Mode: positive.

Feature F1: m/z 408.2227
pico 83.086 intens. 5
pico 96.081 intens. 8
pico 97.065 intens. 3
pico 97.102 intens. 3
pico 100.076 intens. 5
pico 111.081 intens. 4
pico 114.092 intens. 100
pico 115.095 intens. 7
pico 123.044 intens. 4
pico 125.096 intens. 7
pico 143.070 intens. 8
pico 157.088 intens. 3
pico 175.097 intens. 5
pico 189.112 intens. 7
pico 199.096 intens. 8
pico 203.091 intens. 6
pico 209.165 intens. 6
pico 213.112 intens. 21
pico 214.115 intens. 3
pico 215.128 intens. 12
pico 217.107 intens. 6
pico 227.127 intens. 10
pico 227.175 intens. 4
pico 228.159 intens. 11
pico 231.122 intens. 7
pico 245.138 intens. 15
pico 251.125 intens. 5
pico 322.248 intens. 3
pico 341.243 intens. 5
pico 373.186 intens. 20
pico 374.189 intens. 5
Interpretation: Tentative composition C18H34NO9+. (p = 0.90). Eluted at 3.3 min.
Annotated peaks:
m/z 83.086 C6H11+
m/z 123.044 C7H7O2+
m/z 125.096 C8H13O+
m/z 143.070 C7H11O3+
m/z 175.097 C8H15O4+
m/z 189.112 C9H17O4+
m/z 199.096 C10H15O4+
m/z 203.091 C9H15O5+
m/z 213.112 C11H17O4+ (loss of C7H17NO5)
m/z 215.128 C11H19O4+ (loss of C7H15NO5)
m/z 217.107 C10H17O5+ (loss of C8H17NO4)
m/z 227.127 C12H19O4+ (loss of C6H15NO5)
m/z 228.159 C12H22NO3+ (loss of C6H12O6)
m/z 231.122 C11H19O5+ (loss of C7H15NO4)
m/z 245.138 C12H21O5+ (loss of C6H13NO4)
m/z 373.186 C18H29O8+ (loss of H2O + NH3)

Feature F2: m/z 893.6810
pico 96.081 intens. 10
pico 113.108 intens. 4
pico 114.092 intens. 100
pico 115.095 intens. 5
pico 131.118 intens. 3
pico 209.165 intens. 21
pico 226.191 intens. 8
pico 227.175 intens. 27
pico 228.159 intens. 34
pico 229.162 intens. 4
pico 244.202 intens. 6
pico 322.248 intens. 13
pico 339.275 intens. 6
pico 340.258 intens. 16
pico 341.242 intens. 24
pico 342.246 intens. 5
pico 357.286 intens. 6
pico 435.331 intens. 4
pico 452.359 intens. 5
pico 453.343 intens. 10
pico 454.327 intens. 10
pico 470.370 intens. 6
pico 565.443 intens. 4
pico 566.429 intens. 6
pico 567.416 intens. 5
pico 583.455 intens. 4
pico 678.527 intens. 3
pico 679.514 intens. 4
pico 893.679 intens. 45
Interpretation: By mass alone: 114.092 C6H12NO+, 96.081 C6H10N+. Formula: undetermined. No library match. Eluted at 3.2 min.

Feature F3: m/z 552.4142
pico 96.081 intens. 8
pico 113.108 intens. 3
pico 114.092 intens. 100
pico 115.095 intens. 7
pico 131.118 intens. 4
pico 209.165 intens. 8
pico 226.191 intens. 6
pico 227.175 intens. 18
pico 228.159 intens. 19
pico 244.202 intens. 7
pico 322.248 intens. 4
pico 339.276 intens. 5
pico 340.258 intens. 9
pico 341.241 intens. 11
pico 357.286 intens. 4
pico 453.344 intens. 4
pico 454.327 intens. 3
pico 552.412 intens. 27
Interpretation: By mass alone: 114.092 C6H12NO+, 96.081 C6H10N+. Formula: undetermined. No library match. Eluted at 2.8 min.

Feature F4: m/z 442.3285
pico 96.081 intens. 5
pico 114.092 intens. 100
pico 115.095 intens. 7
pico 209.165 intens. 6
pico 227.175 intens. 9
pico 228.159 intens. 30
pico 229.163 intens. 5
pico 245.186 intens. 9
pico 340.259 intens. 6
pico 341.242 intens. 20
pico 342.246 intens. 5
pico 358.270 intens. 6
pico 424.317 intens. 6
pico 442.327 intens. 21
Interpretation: Ion C23H44N3O5+, likely [M+H]+ of C23H43N3O5; structure open. (p = 0.84). Eluted at 3.1 min.
Annotated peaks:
m/z 96.081 C6H10N+
m/z 114.092 C6H12NO+
m/z 209.165 C12H21N2O+
m/z 227.175 C12H23N2O2+
m/z 228.159 C12H22NO3+
m/z 245.186 C12H25N2O3+ (loss of C11H19NO2)
m/z 340.259 C18H34N3O3+ (loss of C5H10O2)
m/z 358.270 C18H36N3O4+ (loss of C5H8O)
m/z 424.317 C23H42N3O4+ (loss of H2O)
m/z 442.327 C23H44N3O5+ precursor

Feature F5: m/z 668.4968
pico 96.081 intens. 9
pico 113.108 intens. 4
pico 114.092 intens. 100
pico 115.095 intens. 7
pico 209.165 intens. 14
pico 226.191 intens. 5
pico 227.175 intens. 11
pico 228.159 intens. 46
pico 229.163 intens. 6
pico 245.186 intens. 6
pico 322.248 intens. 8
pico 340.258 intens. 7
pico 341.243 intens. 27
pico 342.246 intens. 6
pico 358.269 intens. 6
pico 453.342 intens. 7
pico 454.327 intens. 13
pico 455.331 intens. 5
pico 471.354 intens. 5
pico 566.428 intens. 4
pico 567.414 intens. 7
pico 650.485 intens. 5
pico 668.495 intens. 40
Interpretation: Ion C35H66N5O7+, likely [M+H]+ of C35H65N5O7; structure open. (p = 0.73). Eluted at 3.3 min.
Annotated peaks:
m/z 96.081 C6H10N+
m/z 113.108 C6H13N2+
m/z 114.092 C6H12NO+
m/z 209.165 C12H21N2O+
m/z 226.191 C12H24N3O+
m/z 227.175 C12H23N2O2+
m/z 228.159 C12H22NO3+
m/z 245.186 C12H25N2O3+
m/z 322.248 C18H32N3O2+
m/z 341.243 C16H31N5O3+•
m/z 358.269 C18H36N3O4+
m/z 454.327 C24H44N3O5+
m/z 471.354 C24H47N4O5+ (loss of C11H19NO2)
m/z 566.428 C30H56N5O5+ (loss of C5H10O2)
m/z 567.414 C30H55N4O6+ (loss of C5H11NO)
m/z 650.485 C35H64N5O6+ (loss of H2O)
m/z 668.495 C35H66N5O7+ precursor
Ranked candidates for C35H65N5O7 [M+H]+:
0.07 CCCCC(=O)NCCCCCC(=O)NCCCCCC(=O)NCCCCCC(=O)NCCCCCC(=O)NCCCCCC(=O)O (in silico)
0.03 CC(C)CC(=O)NCCCCCC(=O)NCCCCCC(=O)NCCCCCC(=O)NCCCCCC(=O)NCCCCCC(=O)O (in silico)
0.90 not listed

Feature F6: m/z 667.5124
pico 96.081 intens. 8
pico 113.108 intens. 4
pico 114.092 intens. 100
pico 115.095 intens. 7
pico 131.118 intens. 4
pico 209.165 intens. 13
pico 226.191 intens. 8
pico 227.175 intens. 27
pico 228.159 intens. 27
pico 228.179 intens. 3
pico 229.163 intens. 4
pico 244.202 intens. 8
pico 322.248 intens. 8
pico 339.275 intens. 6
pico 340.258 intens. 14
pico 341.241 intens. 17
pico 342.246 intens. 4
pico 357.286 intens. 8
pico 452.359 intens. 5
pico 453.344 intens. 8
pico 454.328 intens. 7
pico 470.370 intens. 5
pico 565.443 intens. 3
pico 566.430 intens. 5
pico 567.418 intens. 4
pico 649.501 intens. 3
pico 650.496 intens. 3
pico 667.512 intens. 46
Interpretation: Tentative composition C35H67N6O6+. (p = 0.54). Eluted at 3.0 min.
Annotated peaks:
m/z 96.081 C6H10N+
m/z 113.108 C6H13N2+
m/z 114.092 C6H12NO+
m/z 131.118 C6H15N2O+
m/z 209.165 C12H21N2O+
m/z 226.191 C12H24N3O+
m/z 227.175 C12H23N2O2+
m/z 228.159 C12H22NO3+
m/z 244.202 C12H26N3O2+
m/z 339.275 C18H35N4O2+
m/z 340.258 C16H32N6O2+•
m/z 341.241 C13H33N4O6+
m/z 357.286 C18H37N4O3+
m/z 452.359 C24H46N5O3+
m/z 453.344 C24H45N4O4+
m/z 454.328 C24H44N3O5+
m/z 470.370 C24H48N5O4+ (loss of C11H19NO2)
m/z 566.430 C30H56N5O5+ (loss of C5H11NO)
m/z 667.512 C35H67N6O6+ precursor
Ranked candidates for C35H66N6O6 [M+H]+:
0.12 CCCCC(=O)NCCCCCC(=O)NCCCCCC(=O)NCCCCCC(=O)NCCCCCC(=O)NCCCCCC(N)=O (in silico)
0.88 not listed

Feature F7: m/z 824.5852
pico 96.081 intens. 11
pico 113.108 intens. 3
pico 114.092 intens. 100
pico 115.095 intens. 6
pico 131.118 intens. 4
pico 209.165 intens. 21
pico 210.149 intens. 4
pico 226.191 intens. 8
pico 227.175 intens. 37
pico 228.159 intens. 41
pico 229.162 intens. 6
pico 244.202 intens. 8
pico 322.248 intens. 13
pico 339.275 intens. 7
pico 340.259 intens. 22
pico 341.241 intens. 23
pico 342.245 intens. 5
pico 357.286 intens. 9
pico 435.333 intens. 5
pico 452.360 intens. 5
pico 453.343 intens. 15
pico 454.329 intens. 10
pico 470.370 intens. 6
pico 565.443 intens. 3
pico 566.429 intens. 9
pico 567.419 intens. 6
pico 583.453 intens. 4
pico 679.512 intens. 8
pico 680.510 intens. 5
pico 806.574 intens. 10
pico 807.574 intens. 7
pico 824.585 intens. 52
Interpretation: Neutral losses: H2O to 806.574. By mass alone: 114.092 C6H12NO+, 96.081 C6H10N+. Formula: undetermined. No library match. Eluted at 2.8 min.

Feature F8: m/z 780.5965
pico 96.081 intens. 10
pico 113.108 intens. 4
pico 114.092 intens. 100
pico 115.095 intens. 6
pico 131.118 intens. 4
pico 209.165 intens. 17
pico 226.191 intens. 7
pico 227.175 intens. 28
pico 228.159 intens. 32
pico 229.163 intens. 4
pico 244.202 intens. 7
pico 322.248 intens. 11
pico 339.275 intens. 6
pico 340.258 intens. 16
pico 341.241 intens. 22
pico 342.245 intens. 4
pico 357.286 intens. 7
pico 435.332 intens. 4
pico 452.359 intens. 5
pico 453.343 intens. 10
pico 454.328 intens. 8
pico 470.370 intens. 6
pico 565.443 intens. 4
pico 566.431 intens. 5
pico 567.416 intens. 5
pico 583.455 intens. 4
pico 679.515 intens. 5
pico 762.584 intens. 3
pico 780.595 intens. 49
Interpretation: By mass alone: 114.092 C6H12NO+, 96.081 C6H10N+. Formula: undetermined. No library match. Eluted at 3.1 min.

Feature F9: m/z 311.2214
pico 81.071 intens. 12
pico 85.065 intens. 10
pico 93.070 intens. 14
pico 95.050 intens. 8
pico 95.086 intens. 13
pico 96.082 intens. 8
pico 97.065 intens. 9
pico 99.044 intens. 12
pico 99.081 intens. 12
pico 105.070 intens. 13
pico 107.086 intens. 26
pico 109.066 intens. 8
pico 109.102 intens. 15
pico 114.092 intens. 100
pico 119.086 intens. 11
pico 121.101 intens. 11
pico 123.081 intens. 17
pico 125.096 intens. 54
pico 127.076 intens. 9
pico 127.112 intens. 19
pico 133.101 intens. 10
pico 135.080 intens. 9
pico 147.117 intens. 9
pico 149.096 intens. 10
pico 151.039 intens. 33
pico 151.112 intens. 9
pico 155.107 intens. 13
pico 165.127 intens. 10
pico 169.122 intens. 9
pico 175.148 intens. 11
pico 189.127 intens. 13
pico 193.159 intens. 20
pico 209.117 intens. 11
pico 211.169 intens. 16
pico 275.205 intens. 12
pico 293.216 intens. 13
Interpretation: Ion formula C18H31O4+; adduct and structure open. (p = 0.99). Eluted at 3.4 min.
Annotated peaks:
m/z 81.071 C6H9+
m/z 85.065 C5H9O+
m/z 93.070 C7H9+
m/z 95.050 C6H7O+
m/z 95.086 C7H11+
m/z 97.065 C6H9O+
m/z 99.044 C5H7O2+
m/z 99.081 C6H11O+
m/z 105.070 C8H9+
m/z 107.086 C8H11+
m/z 109.102 C8H13+
m/z 119.086 C9H11+ (loss of C9H20O4)
m/z 121.101 C9H13+ (loss of C9H18O4)
m/z 123.081 C8H11O+ (loss of C10H20O3)
m/z 125.096 C8H13O+ (loss of C10H18O3)
m/z 127.076 C7H11O2+ (loss of C11H20O2)
m/z 127.112 C8H15O+ (loss of C10H16O3)
m/z 135.080 C9H11O+ (loss of C9H20O3)
m/z 147.117 C11H15+ (loss of C7H16O4)
m/z 149.096 C10H13O+ (loss of C8H18O3)
m/z 151.039 C8H7O3+ (loss of C10H24O)
m/z 151.112 C10H15O+ (loss of C8H16O3)
m/z 155.107 C9H15O2+ (loss of C9H16O2)
m/z 165.127 C11H17O+ (loss of C7H14O3)
m/z 169.122 C10H17O2+ (loss of C8H14O2)
m/z 175.148 C13H19+ (loss of C5H12O4)
m/z 193.159 C13H21O+ (loss of C5H10O3)
m/z 209.117 C12H17O3+ (loss of C6H14O)
m/z 211.169 C13H23O2+ (loss of C5H8O2)

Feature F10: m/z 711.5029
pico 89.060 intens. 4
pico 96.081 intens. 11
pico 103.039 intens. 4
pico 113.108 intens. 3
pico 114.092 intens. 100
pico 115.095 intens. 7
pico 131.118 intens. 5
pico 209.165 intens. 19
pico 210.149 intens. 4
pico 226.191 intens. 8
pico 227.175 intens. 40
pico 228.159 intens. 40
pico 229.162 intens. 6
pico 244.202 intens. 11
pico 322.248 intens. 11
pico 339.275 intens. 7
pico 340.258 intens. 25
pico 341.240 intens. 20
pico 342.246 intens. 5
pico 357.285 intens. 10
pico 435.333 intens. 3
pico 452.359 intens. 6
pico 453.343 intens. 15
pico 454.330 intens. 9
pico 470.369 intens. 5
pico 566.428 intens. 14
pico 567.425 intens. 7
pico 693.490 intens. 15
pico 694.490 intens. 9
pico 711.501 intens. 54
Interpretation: Tentative composition C36H67N6O8+. (p = 0.60). Eluted at 2.7 min.
Annotated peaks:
m/z 96.081 C6H10N+
m/z 103.039 C4H7O3+
m/z 114.092 C6H12NO+
m/z 131.118 C6H15N2O+
m/z 209.165 C12H21N2O+
m/z 210.149 C12H20NO2+
m/z 226.191 C12H24N3O+
m/z 227.175 C12H23N2O2+
m/z 228.159 C12H22NO3+
m/z 244.202 C12H26N3O2+
m/z 339.275 C18H35N4O2+
m/z 340.258 C16H32N6O2+•
m/z 341.240 C13H33N4O6+
m/z 357.285 C18H37N4O3+
m/z 454.330 C24H44N3O5+
m/z 470.369 C24H48N5O4+
m/z 566.428 C30H56N5O5+ (loss of C6H11NO3)
m/z 693.490 C36H65N6O7+ (loss of H2O)
m/z 711.501 C36H67N6O8+ precursor
Ranked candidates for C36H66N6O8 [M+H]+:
0.10 NC(=O)CCCCCNC(=O)CCCCCNC(=O)CCCCCNC(=O)CCCCCNC(=O)CCCCCNC(=O)CCCCC(=O)O (in silico)
0.90 not listed

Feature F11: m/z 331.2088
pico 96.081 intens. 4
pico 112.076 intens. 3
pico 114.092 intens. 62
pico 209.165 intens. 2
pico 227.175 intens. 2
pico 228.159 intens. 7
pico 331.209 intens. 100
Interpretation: Tentative composition C15H32NaO6+. Another ion of the same compound would help confirm this. Eluted at 2.9 min.

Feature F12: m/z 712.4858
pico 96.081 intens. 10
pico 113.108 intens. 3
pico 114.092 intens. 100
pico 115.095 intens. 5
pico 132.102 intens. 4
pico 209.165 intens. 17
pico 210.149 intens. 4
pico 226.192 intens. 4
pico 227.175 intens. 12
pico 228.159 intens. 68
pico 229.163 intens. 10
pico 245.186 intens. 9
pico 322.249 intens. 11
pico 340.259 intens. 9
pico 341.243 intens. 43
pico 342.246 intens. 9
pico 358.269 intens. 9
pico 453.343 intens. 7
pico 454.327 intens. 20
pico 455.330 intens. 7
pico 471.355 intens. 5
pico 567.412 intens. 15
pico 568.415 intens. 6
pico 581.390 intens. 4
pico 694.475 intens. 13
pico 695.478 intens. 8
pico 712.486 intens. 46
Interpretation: [M+H]+ of C36H65N5O9, probably O=C(O)CCCCCNC(=O)CCCCCNC(=O)CCCCCNC(=O)CCCCCNC(=O)CCCCCNC(=O)CCCCC(=O)O. (p = 0.70). Eluted at 2.9 min.
Annotated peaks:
m/z 96.081 C6H10N+
m/z 114.092 C6H12NO+
m/z 209.165 C12H21N2O+
m/z 210.149 C12H20NO2+
m/z 226.192 C12H24N3O+
m/z 227.175 C12H23N2O2+
m/z 228.159 C12H22NO3+
m/z 245.186 C12H25N2O3+
m/z 322.249 C18H32N3O2+
m/z 340.259 C18H34N3O3+
m/z 358.269 C18H36N3O4+
m/z 454.327 C24H44N3O5+
m/z 471.355 C24H47N4O5+
m/z 567.412 C30H55N4O6+ (loss of C6H11NO3)
m/z 694.475 C36H64N5O8+ (loss of H2O)
m/z 712.486 C36H66N5O9+ precursor
Ranked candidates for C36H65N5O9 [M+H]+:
0.70 O=C(O)CCCCCNC(=O)CCCCCNC(=O)CCCCCNC(=O)CCCCCNC(=O)CCCCCNC(=O)CCCCC(=O)O
0.30 not listed

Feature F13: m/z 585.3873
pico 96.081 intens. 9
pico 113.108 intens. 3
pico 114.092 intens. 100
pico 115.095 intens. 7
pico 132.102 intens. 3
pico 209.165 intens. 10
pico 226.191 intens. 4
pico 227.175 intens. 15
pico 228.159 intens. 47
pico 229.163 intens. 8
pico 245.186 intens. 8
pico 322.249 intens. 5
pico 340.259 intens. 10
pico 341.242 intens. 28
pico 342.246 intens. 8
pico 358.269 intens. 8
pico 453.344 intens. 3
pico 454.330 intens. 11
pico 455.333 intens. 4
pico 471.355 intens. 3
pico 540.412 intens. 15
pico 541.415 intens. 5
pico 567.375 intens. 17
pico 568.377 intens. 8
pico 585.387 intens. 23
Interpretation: Ion C29H53N4O8+, likely [M+H]+ of C29H52N4O8; structure open. (p = 0.85). Eluted at 2.7 min.
Annotated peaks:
m/z 96.081 C6H10N+
m/z 114.092 C6H12NO+
m/z 209.165 C12H21N2O+
m/z 227.175 C12H23N2O2+
m/z 228.159 C12H22NO3+
m/z 245.186 C12H25N2O3+
m/z 322.249 C18H32N3O2+
m/z 340.259 C18H34N3O3+
m/z 567.375 C29H51N4O7+ (loss of H2O)
m/z 585.387 C29H53N4O8+ precursor

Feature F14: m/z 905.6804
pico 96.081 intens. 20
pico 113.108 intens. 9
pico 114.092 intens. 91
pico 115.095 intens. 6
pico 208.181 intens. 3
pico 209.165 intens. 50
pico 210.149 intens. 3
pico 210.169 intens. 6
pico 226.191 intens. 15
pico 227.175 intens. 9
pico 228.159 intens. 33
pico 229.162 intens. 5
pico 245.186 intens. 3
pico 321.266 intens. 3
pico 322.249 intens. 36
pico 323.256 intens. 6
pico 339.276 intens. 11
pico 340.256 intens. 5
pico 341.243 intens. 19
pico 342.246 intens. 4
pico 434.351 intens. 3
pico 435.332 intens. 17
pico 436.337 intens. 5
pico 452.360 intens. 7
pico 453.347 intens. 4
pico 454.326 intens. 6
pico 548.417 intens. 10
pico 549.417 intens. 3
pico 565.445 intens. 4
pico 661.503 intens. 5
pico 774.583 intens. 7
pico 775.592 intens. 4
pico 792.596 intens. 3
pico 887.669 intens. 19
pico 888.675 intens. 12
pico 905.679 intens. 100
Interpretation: By mass alone: 114.092 C6H12NO+, 113.108 C6H13N2+, 96.081 C6H10N+. Formula: undetermined. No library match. Eluted at 3.0 min.

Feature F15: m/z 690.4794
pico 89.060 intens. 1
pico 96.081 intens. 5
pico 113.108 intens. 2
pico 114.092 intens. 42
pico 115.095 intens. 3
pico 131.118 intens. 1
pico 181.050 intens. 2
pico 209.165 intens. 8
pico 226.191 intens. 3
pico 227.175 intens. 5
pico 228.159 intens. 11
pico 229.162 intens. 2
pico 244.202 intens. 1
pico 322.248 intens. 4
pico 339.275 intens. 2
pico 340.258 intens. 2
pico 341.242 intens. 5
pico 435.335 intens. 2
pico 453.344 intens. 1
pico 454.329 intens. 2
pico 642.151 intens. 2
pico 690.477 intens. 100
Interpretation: Tentative composition C35H65N5NaO7+. Another ion of the same compound would help confirm this. (p = 0.72). Eluted at 3.3 min.
Annotated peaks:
m/z 96.081 C6H10N+
m/z 113.108 C6H13N2+
m/z 114.092 C6H12NO+
m/z 209.165 C12H21N2O+
m/z 226.191 C12H24N3O+
m/z 227.175 C12H23N2O2+
m/z 228.159 C12H22NO3+
m/z 341.242 C16H34N2NaO4+
m/z 690.477 C35H65N5NaO7+ precursor

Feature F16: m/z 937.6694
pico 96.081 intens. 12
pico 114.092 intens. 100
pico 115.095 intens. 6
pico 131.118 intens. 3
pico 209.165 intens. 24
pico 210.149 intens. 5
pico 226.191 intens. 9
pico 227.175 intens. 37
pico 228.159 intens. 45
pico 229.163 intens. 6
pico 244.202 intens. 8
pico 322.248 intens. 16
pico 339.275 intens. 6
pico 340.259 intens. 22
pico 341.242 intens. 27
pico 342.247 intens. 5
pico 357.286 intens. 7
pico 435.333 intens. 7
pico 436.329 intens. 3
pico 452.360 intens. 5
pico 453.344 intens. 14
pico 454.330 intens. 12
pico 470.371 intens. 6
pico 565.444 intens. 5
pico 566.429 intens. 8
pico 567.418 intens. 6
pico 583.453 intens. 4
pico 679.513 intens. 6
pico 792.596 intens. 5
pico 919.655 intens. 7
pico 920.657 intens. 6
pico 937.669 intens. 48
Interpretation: By mass alone: 114.092 C6H12NO+, 96.081 C6H10N+. Formula: undetermined. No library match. Eluted at 2.8 min.

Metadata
Source given for the study: environmental samples
Acquired on: Q Exactive
Preparation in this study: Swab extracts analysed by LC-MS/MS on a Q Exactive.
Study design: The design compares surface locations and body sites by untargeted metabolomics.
Sample metadata: material: car surface swab
Study: MS Human habitat Group 3
Repository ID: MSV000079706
